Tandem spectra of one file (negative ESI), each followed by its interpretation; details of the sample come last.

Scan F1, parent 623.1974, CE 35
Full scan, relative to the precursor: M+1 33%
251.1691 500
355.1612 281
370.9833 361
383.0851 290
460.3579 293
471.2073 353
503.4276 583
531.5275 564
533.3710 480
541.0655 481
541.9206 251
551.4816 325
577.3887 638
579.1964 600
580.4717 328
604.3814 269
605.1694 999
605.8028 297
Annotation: Best ion formula, uncertain: C29H35O15-. A better scan would help confirm this. Some main peaks are unassigned, so the spectrum may be mixed. Retention 2408 s.

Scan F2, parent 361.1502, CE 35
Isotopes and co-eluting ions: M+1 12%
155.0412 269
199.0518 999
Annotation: Best ion formula, uncertain: C16H25O9-. A better scan would help confirm this. Some main peaks are unassigned, so the spectrum may be mixed. Retention 2409 s.

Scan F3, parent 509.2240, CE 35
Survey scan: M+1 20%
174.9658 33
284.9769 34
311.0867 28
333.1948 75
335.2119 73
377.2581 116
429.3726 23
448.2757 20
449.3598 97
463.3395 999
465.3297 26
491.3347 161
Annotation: Best ion formula, uncertain: C22H37O13-. A better scan would help confirm this. Some main peaks are unassigned, so the spectrum may be mixed. Retention 2414 s.

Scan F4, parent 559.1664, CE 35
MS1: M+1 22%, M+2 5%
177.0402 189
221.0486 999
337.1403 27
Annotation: Best ion formula, uncertain: C24H31O15-. A better scan would help confirm this. Some main peaks are unassigned, so the spectrum may be mixed. Retention 2419 s.

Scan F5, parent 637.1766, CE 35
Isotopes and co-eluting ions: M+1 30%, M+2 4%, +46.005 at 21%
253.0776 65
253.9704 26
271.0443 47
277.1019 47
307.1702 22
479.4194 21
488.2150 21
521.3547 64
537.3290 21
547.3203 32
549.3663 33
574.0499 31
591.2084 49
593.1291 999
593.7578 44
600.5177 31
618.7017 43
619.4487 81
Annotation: Best ion formula, uncertain: C29H33O16-. A better scan would help confirm this. Some main peaks are unassigned, so the spectrum may be mixed. Retention 2428 s.

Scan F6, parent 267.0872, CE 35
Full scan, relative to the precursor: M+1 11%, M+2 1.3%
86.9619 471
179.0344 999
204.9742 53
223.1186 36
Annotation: Best ion formula, uncertain: C13H15O6-. Estimated probability 0.68. Retention 2430 s.
Fragment ions: 179.0344: C9H7O4- loss of C4H8O2

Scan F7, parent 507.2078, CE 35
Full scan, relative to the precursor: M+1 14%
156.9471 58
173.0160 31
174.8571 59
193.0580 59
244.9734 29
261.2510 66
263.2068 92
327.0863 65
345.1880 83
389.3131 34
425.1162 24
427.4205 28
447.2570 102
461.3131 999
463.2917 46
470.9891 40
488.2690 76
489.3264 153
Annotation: Best ion formula, uncertain: C22H35O13-. Another ion of the same compound would help confirm this. Some main peaks are unassigned, so the spectrum may be mixed. Retention 2438 s.

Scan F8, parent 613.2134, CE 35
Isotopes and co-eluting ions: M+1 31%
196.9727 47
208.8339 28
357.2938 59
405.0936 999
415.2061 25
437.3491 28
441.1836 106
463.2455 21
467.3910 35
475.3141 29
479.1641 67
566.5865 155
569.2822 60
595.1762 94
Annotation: Best ion formula, uncertain: C28H37O15-. A better scan would help confirm this. Some main peaks are unassigned, so the spectrum may be mixed. Retention 2442 s.

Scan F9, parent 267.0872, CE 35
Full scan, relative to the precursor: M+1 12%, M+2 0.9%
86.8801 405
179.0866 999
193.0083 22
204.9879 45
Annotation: Best ion formula, uncertain: C13H15O6-. A better scan would help confirm this. Some main peaks are unassigned, so the spectrum may be mixed. Retention 2451 s.

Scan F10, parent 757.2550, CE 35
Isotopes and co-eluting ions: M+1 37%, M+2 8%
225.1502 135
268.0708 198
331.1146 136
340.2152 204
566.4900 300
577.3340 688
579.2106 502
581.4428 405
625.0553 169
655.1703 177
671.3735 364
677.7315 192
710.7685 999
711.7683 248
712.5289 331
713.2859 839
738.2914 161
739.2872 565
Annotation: Best ion formula, uncertain: C34H45O19-. Some main peaks are unassigned, so the spectrum may be mixed. Retention 2451 s.

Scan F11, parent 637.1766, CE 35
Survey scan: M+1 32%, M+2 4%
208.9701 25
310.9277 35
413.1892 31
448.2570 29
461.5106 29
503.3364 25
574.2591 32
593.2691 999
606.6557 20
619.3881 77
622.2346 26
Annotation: Best ion formula, uncertain: C29H33O16-. A better scan would help confirm this. Some main peaks are unassigned, so the spectrum may be mixed. Retention 2453 s.

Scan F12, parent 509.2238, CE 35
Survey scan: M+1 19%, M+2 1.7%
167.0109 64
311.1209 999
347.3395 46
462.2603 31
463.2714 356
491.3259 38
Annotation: Ion formula C22H37O13-; adduct and structure open. Another ion of the same compound would help confirm this. Retention 2454 s.

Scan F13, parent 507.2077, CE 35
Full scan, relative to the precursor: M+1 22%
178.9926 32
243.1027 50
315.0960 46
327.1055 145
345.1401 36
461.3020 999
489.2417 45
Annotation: Ion formula C22H35O13-; adduct and structure open. A better scan would help confirm this. Some main peaks are unassigned, so the spectrum may be mixed. Retention 2458 s.

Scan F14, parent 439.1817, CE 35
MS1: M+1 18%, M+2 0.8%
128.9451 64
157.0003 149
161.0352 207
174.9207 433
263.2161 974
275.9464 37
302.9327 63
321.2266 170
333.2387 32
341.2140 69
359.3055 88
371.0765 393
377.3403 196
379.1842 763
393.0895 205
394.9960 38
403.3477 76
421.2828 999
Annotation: Best ion formula, uncertain: C18H31O12-. A better scan would help confirm this. Some main peaks are unassigned, so the spectrum may be mixed. Retention 2459 s.

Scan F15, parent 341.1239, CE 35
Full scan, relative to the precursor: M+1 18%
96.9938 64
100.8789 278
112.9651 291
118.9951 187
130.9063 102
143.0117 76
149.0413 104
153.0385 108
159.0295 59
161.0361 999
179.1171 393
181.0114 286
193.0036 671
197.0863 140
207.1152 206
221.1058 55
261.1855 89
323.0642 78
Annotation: Best ion formula, uncertain: C16H21O8-. May be an in-source fragment. Some main peaks are unassigned, so the spectrum may be mixed. Retention 2460 s.

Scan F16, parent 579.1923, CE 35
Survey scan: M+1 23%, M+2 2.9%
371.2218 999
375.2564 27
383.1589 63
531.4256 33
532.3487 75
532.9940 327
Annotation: Best ion formula, uncertain: C24H35O16-. A better scan would help confirm this. Estimated probability 0.81. Retention 2464 s.

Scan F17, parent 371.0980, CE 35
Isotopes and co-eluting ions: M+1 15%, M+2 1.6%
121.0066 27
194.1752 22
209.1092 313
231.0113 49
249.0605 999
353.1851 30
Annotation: Best ion formula, uncertain: C16H19O10-. Retention 2466 s.

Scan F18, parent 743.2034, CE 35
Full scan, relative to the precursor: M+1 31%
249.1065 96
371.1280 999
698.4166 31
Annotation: Best ion formula, uncertain: C32H39O20-. A better scan would help confirm this. Estimated probability 0.78. Retention 2470 s.
Fragment ions: 371.1280: C24H19O4-

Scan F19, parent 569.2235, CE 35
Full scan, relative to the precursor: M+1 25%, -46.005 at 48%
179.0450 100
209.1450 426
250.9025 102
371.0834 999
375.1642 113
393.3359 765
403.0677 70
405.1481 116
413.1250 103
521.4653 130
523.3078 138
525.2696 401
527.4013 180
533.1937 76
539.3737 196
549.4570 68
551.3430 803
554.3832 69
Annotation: Best ion formula, uncertain: C27H37O13-. Some main peaks are unassigned, so the spectrum may be mixed. Retention 2479 s.

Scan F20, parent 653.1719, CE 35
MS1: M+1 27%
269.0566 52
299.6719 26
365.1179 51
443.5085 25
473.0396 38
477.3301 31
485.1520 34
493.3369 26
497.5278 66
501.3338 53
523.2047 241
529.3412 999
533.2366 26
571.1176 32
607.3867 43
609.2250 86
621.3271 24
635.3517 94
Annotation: Best ion formula, uncertain: C29H33O17-. A better scan would help confirm this. Some main peaks are unassigned, so the spectrum may be mixed. Retention 2484 s.

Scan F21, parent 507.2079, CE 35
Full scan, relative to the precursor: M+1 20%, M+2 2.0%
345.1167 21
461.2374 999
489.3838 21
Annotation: Best ion formula, uncertain: C22H35O13-. A better scan would help confirm this. Some main peaks are unassigned, so the spectrum may be mixed. Retention 2485 s.

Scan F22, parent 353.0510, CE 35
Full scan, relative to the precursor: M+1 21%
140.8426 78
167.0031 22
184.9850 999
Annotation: Reads as inorganic or metal-containing ion. Estimated probability 0.65. Retention 2495 s.

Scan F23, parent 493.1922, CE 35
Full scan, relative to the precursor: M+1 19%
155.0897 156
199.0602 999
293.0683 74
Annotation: Best ion formula, uncertain: C21H33O13-. A better scan would help confirm this. Estimated probability 0.69. Retention 2496 s.
Fragment ions: 199.0602: C9H11O5-

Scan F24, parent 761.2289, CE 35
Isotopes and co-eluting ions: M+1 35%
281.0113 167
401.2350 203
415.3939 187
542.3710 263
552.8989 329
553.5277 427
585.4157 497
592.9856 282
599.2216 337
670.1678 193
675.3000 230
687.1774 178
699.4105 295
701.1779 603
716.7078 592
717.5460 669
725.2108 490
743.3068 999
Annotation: Mass differences fit 2 H2O to 725.2108, C3H9NO2 to 670.1678. No formula scored well. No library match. Retention 2497 s.

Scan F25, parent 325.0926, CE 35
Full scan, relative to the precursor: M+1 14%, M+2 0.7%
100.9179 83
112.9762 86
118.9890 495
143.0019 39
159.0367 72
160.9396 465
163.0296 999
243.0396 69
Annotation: Best ion formula, uncertain: C15H17O8-. A better scan would help confirm this. Some main peaks are unassigned, so the spectrum may be mixed. Retention 2502 s.

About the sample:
Listed for the study as a whole: Petroselinum crispum, blank sample
MS platform: LTQ-FT (Thermo Fisher Scientific)
Run details: organism: Petroselinum crispum; cultivar: Paramount; treatment: cultivation shelf grown, 34S labeled; tissue: root
Title: LC-MS analysis of parsley
Repository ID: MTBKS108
